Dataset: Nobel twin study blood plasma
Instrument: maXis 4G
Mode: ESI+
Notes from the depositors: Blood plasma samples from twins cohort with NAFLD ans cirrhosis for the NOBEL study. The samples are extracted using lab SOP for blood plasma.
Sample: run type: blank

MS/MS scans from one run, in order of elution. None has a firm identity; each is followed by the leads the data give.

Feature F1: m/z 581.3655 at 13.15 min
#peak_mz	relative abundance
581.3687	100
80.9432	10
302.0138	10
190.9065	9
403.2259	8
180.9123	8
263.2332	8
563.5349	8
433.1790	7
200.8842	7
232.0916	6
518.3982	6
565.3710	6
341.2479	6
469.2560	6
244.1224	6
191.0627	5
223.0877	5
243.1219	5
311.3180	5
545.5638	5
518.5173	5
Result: No confident match or formula.

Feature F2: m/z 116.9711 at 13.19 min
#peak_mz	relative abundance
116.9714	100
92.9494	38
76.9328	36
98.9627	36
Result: Best ion formula, uncertain: C2H3ClNaO2+.

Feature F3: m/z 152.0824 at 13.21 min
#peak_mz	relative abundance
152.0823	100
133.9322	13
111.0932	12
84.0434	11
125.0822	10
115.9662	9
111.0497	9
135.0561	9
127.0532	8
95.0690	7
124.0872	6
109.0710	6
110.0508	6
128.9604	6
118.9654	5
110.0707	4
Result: Best ion formula, uncertain: C7H10N3O+. The call may need more than this one scan.

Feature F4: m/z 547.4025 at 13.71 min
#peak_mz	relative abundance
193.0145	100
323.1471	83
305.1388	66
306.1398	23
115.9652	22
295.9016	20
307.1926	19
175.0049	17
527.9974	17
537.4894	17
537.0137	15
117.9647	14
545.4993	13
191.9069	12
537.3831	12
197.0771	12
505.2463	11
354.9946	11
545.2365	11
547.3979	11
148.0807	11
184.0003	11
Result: Best ion formula, uncertain: C33H55O6+. A better scan would help confirm this.

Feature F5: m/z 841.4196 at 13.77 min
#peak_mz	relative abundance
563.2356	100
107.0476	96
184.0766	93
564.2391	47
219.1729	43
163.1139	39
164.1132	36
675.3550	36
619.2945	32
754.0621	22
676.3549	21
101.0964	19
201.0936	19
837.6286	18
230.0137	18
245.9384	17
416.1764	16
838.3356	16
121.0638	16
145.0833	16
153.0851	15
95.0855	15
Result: By mass alone: 101.0964 C6H13O+, 95.0855 C7H11+.

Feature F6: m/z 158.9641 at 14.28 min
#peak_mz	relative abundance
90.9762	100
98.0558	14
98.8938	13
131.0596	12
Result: Reads as inorganic or metal-containing ion.

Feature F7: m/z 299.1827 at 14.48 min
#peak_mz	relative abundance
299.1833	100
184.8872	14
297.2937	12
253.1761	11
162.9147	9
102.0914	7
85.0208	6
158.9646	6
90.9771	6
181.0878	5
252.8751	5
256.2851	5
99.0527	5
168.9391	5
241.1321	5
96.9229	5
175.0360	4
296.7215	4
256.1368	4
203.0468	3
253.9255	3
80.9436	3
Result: Precursor loses CH2O2 to 253.1761. By mass alone: 102.0914 C5H12NO+.

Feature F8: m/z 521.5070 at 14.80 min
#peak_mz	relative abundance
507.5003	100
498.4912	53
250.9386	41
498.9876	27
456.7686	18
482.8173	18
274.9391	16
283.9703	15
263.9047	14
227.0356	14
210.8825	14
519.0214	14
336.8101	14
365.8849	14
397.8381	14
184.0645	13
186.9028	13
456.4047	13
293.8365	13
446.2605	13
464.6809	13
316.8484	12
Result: Reads as inorganic or metal-containing ion.

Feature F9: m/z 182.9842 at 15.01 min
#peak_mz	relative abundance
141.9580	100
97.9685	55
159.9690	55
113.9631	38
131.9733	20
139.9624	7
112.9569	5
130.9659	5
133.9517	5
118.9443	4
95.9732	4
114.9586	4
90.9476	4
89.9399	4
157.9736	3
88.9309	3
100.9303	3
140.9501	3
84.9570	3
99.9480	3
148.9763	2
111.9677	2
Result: Reads as inorganic or metal-containing ion.
